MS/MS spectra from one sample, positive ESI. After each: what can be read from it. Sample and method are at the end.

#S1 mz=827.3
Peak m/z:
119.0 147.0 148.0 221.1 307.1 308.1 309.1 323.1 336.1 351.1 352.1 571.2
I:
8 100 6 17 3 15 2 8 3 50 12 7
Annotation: Tentative composition C44H36N8NaO8+. This ion alone may not settle the call. Confidence 0.63. RT = 3.3 min

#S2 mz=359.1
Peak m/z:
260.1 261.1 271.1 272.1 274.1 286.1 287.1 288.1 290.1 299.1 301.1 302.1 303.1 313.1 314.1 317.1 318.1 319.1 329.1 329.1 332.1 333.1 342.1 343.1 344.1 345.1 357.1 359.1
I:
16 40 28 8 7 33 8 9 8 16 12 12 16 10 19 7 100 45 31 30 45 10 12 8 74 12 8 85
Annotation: Tentative composition C21H15N2O4+. Confidence 0.57. RT = 3.8 min

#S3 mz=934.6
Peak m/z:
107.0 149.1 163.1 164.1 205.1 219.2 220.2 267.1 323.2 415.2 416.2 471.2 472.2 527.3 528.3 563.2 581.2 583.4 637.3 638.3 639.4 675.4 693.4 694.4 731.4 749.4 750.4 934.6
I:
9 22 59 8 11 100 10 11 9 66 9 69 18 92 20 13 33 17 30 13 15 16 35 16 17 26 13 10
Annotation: [M+NH4]+ of C56H84O10, probably CC(C)(C)c1cc(CCC(=O)OCC(CO)(COC(=O)CCc2cc(C(C)(C)C)c(O)c(C(C)(C)C)c2)COC(=O)CCc2cc(C(C)(C)C)c(O)c(C(C)(C)C)c2)cc(C(C)(C)C)c1O. Confidence 0.74. RT = 5.4 min.
Candidates for C56H84O10 [M+NH4]+, with the chance of each: CC(C)(C)c1cc(CCC(=O)OCC(CO)(COC(=O)CCc2cc(C(C)(C)C)c(O)c(C(C)(C)C)c2)COC(=O)CCc2cc(C(C)(C)C)c(O)c(C(C)(C)C)c2)cc(C(C)(C)C)c1O 74% | none of these 26%

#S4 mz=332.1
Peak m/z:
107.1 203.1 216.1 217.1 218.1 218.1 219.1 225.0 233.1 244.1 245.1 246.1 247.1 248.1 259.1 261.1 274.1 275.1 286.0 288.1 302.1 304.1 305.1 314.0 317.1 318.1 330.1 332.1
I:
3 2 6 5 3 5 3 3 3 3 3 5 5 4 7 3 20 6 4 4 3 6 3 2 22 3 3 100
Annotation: Tentative composition C20H14NO4+. Likely class: Benzophenanthridine alkaloids. Confidence 0.89. RT = 3.8 min

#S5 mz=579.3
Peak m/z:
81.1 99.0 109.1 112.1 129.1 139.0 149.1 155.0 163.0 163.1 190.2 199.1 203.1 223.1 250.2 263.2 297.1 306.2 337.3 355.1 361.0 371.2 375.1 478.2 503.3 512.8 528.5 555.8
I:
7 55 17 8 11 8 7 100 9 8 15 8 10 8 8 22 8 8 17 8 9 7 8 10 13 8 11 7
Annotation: Tentative composition C27H48O11P+. A better scan would help confirm this. Confidence 0.77. RT = 3.7 min

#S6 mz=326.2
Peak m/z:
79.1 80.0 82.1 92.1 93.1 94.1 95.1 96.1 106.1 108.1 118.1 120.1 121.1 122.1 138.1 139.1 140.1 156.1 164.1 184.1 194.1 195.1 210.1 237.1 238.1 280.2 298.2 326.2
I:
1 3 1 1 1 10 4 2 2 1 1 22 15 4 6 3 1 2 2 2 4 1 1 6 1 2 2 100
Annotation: Tentatively Monocrotaline, CC1C(=O)OC2CCN3CC=C(COC(=O)C(C)(O)C1(C)O)C23 or a related isomer (C16H23NO6, [M+H]+). Likely class: Pyrrolizines. Confidence 0.53. RT = 1.4 min.
Candidates for C16H23NO6 [M+H]+, with the chance of each: Monocrotaline, CC1C(=O)OC2CCN3CC=C(COC(=O)C(C)(O)C1(C)O)C23 30% | CC1C(=O)OCC2=CCN3CCC(OC(=O)C(C)(O)C1(C)O)C23 6% | none of these 64%

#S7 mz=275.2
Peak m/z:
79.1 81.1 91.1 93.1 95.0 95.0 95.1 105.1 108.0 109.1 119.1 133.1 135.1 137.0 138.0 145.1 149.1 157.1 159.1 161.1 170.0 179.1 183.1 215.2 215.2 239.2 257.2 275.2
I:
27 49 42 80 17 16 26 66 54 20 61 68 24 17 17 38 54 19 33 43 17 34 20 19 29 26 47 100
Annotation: Tentative composition C18H27O2+. Confidence 0.89. RT = 3.8 min

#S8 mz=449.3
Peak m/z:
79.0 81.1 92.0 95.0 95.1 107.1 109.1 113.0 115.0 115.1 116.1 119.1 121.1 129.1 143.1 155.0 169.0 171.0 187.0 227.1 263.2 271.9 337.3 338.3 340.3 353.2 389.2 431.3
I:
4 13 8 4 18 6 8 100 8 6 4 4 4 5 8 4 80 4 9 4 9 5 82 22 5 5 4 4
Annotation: C22H42O7P+; most likely C22H41O7P as [M+H]+. No structure assigned. Likely class: Glycerophospholipids. Confidence 0.89. RT = 4.2 min.
Candidates for C22H41O7P [M+H]+, with the chance of each: CCCCCC=CCC=CCCCCCCCC(=O)OCC(O)COP(=O)(O)OC 48% | CCCCCC=CCC=CCCCCCCCC(=O)OC(CO)COP(=O)(O)OC (in silico) 5% | none of these 47%

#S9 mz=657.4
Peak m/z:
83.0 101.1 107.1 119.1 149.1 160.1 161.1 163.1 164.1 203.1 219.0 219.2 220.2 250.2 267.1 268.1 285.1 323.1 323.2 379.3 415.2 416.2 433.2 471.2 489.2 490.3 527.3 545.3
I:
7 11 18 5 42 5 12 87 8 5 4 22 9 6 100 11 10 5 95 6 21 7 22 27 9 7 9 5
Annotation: Tentatively CC(C)(C)c1cc(CCC(=O)OCC(CO)(CO)COC(=O)CCc2cc(C(C)(C)C)c(O)c(C(C)(C)C)c2)cc(C(C)(C)C)c1O (C39H60O8, [M+H]+). Likely class: Benzene and substituted derivatives. Confidence 0.61. RT = 4.6 min.
Candidates for C39H60O8 [M+H]+, with the chance of each: CC(C)(C)c1cc(CCC(=O)OCC(CO)(CO)COC(=O)CCc2cc(C(C)(C)C)c(O)c(C(C)(C)C)c2)cc(C(C)(C)C)c1O 61% | CC(C)(C)c1cc(CCC(=O)OCC(C)(COC(=O)CCc2cc(C(C)(C)C)c(O)c(C(C)(C)C)c2)C(O)O)cc(C(C)(C)C)c1O 7% | none of these 32%

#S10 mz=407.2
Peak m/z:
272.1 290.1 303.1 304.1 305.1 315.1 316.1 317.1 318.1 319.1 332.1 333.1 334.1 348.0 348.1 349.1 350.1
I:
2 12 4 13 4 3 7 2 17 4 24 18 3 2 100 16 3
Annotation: C23H23N2O5+; most likely C23H22N2O5 as [M+H]+. No structure assigned. Confidence 0.73. RT = 3.4 min.
Candidates for C23H22N2O5 [M+H]+, with the chance of each: COc1cc2c(cc1OC)C(NC(C)=O)N(C)c1c-2ccc2cc3c(cc12)OCO3 7% | COc1ccc2c(c1OC)C(NC(C)=O)N(C)c1c-2ccc2cc3c(cc12)OCO3 5% | none of these 88%

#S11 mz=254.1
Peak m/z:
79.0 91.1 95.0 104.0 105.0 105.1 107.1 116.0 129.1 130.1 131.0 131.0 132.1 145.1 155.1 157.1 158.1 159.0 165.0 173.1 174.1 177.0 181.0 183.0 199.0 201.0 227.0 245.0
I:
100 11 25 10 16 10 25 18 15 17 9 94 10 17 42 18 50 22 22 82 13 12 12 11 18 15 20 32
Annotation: [M+NH4]+ of C13H16O4: {4-[(2-Hydroxy-3-methyl-3-buten-1-yl)oxy]phenyl}acetic acid, C=C(C)C(O)COc1ccc(CC(=O)O)cc1. RT = 2.6 min

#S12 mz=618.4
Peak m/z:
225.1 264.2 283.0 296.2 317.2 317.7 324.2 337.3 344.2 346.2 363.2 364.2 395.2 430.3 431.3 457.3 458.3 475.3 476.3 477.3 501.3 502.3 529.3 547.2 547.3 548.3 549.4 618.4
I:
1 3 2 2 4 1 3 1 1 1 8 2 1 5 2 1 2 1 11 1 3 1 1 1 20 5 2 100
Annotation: Tentative composition C30H53N5NaO7+. Confidence 0.56. RT = 3.6 min.
Candidates for C30H53N5O7 [M+Na]+, with the chance of each: emericellamide C, CCCCCCCC1OC(=O)C(C)NC(=O)C(C)NC(=O)C(CC(C)C)NC(=O)C(C(C)C)NC(=O)CNC(=O)C1C 21% | Isariin B, CCCCCCC1CC(=O)NCC(=O)NC(C(C)C)C(=O)NC(CC(C)C)C(=O)NC(C)C(=O)NC(C(C)C)C(=O)O1 13% | emericellamide D, CCCCCCC(C)C1CC(=O)NCC(=O)NC(C(C)C)C(=O)NC(CC(C)C)C(=O)NC(C)C(=O)NC(C)C(=O)O1 6% | CCCCC(C)C1CC(=O)NCC(=O)NC(C(C)C)C(=O)NC(CC(C)C)C(=O)NC(C)C(=O)NC(C(C)C)C(=O)O1 5% | none of these 55%

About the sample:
MS platform: Maxis II HD Bruker q-TOF
Preparation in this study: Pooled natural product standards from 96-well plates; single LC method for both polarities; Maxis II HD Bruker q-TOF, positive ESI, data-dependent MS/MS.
Sample: run type: standard
Project: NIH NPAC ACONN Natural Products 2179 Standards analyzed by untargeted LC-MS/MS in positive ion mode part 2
